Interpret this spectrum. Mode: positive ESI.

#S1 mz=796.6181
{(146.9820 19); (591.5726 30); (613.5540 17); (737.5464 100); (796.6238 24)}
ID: Likely the lipid PC O-36:1 (C44H88NO7P, [M+Na]+). (p = 0.73). tR 23.2 min.
Assigned peaks: 146.9820 = C2H5NaO4P+; 591.5726 = C39H75O3+; 737.5464 = C41H79NaO7P+ (loss of C3H9N); 796.6238 = C44H88NNaO7P+ precursor

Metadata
Species: Homo sapiens
Mass spectrometer: LTQ Orbitrap Velos
Study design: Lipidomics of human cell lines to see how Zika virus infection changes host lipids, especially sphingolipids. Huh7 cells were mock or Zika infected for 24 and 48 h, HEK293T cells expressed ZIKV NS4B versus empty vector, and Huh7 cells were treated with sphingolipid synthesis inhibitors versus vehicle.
Genotype: ZIKV NS4B expression
Material: cultured cells (lipid extract)
Method: positive ion mode lipidomics, LC-MS/MS
Strain: HEK293T cell line
Study: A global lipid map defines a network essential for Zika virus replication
